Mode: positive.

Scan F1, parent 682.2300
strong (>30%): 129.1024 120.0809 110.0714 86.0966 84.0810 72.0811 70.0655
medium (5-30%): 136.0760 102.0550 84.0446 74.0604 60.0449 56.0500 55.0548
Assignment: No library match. Tentative formulas, best first: C26H40N3O18+ 0.30. Fragments with one fitting formula: 136.0760 C8H10NO+, 129.1024 C6H13N2O+, 120.0809 C8H10N+, 110.0714 C5H8N3+, 102.0550 C4H8NO2+, 86.0966 C5H12N+, 84.0810 C5H10N+, 84.0446 C4H6NO+, 74.0604 C3H8NO+, 72.0811 C4H10N+, 70.0655 C4H8N+, 60.0449 C2H6NO+, 56.0500 C3H6N+, 55.0548 C4H7+. Often a marker: 120.0809 (phenylalanine immonium), 110.0714 (histidine immonium), 86.0966 (leucine or isoleucine immonium); isomers are possible. Retention 4.5 min.

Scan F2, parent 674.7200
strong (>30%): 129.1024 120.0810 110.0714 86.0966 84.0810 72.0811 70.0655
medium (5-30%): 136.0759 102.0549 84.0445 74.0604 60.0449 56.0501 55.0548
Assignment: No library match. Tentative formulas, best first: C46H92NO+ 0.30. Fragments with one fitting formula: 136.0759 C8H10NO+, 129.1024 C6H13N2O+, 120.0810 C8H10N+, 110.0714 C5H8N3+, 102.0549 C4H8NO2+, 86.0966 C5H12N+, 84.0810 C5H10N+, 84.0445 C4H6NO+, 74.0604 C3H8NO+, 72.0811 C4H10N+, 70.0655 C4H8N+, 60.0449 C2H6NO+, 56.0501 C3H6N+, 55.0548 C4H7+. Often a marker: 120.0810 (phenylalanine immonium), 110.0714 (histidine immonium), 86.0966 (leucine or isoleucine immonium); isomers are possible. Retention 4.5 min.

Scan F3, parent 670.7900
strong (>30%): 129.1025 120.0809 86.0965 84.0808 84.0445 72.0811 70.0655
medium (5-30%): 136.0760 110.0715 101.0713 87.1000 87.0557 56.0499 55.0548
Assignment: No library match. No confident formula. Fragments with one fitting formula: 136.0760 C8H10NO+, 129.1025 C6H13N2O+, 120.0809 C8H10N+, 110.0715 C5H8N3+, 101.0713 C4H9N2O+, 87.0557 C3H7N2O+, 86.0965 C5H12N+, 84.0808 C5H10N+, 84.0445 C4H6NO+, 72.0811 C4H10N+, 70.0655 C4H8N+, 56.0499 C3H6N+, 55.0548 C4H7+. Often a marker: 136.0760 (tyrosine immonium), 120.0809 (phenylalanine immonium), 110.0715 (histidine immonium); isomers are possible. Retention 4.6 min.

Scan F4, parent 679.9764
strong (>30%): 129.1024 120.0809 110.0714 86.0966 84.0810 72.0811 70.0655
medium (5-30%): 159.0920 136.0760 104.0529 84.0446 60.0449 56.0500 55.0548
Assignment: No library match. No confident formula. Fragments with one fitting formula: 159.0920 C10H11N2+, 136.0760 C8H10NO+, 129.1024 C6H13N2O+, 120.0809 C8H10N+, 110.0714 C5H8N3+, 86.0966 C5H12N+, 84.0810 C5H10N+, 84.0446 C4H6NO+, 72.0811 C4H10N+, 70.0655 C4H8N+, 60.0449 C2H6NO+, 56.0500 C3H6N+, 55.0548 C4H7+. Often a marker: 136.0760 (tyrosine immonium), 120.0809 (phenylalanine immonium), 110.0714 (histidine immonium); isomers are possible. Retention 4.7 min.

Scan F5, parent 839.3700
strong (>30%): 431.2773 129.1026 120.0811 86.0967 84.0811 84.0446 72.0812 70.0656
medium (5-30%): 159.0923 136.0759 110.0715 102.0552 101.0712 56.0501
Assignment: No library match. No confident formula. Fragments with one fitting formula: 159.0923 C10H11N2+, 136.0759 C8H10NO+, 129.1026 C6H13N2O+, 120.0811 C8H10N+, 110.0715 C5H8N3+, 102.0552 C4H8NO2+, 101.0712 C4H9N2O+, 86.0967 C5H12N+, 84.0811 C5H10N+, 84.0446 C4H6NO+, 72.0812 C4H10N+, 70.0656 C4H8N+, 56.0501 C3H6N+. Often a marker: 136.0759 (tyrosine immonium), 120.0811 (phenylalanine immonium), 110.0715 (histidine immonium); isomers are possible. Retention 5.0 min.

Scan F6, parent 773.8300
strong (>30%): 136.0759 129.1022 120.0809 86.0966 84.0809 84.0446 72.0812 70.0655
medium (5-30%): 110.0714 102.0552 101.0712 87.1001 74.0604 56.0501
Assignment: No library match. No confident formula. Fragments with one fitting formula: 136.0759 C8H10NO+, 129.1022 C6H13N2O+, 120.0809 C8H10N+, 110.0714 C5H8N3+, 102.0552 C4H8NO2+, 101.0712 C4H9N2O+, 86.0966 C5H12N+, 84.0809 C5H10N+, 84.0446 C4H6NO+, 74.0604 C3H8NO+, 72.0812 C4H10N+, 70.0655 C4H8N+, 56.0501 C3H6N+. Often a marker: 136.0759 (tyrosine immonium), 120.0809 (phenylalanine immonium), 110.0714 (histidine immonium); isomers are possible. Retention 5.2 min.

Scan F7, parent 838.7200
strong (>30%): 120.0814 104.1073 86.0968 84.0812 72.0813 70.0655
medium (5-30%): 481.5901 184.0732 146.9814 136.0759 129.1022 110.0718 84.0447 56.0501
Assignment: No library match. No confident formula. Fragments with one fitting formula: 136.0759 C8H10NO+, 129.1022 C6H13N2O+, 120.0814 C8H10N+, 104.1073 C5H14NO+, 86.0968 C5H12N+, 84.0812 C5H10N+, 84.0447 C4H6NO+, 72.0813 C4H10N+, 70.0655 C4H8N+, 56.0501 C3H6N+. Often a marker: 136.0759 (tyrosine immonium), 120.0814 (phenylalanine immonium), 104.1073 (choline); isomers are possible. Retention 6.0 min.

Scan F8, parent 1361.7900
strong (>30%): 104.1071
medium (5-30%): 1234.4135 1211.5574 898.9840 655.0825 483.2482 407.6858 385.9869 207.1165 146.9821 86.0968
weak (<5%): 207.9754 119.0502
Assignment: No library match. No confident formula. Fragments with one fitting formula: 104.1071 C5H14NO+, 86.0968 C5H12N+. Often a marker: 104.1071 (choline); isomers are possible. Retention 6.1 min.

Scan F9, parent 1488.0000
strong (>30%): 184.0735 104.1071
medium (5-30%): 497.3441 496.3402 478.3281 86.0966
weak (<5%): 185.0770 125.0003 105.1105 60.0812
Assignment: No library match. No confident formula. Fragments with one fitting formula: 104.1071 C5H14NO+, 86.0966 C5H12N+. Often a marker: 104.1071 (choline); isomers are possible. Retention 6.2 min.

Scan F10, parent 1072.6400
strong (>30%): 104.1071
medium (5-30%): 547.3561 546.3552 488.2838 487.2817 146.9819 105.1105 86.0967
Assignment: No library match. No confident formula. Fragments with one fitting formula: 104.1071 C5H14NO+, 86.0967 C5H12N+. Often a marker: 104.1071 (choline), 86.0967 (leucine or isoleucine immonium); isomers are possible. Retention 6.9 min.

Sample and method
Organism or sample type: Mus musculus
Instrument: Q Exactive
Extract: methanol-water (1:1)
Method: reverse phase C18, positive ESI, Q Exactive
Dataset: ABX 3D Mouse Plates 1-16
Tags: 3DMouse
Accession: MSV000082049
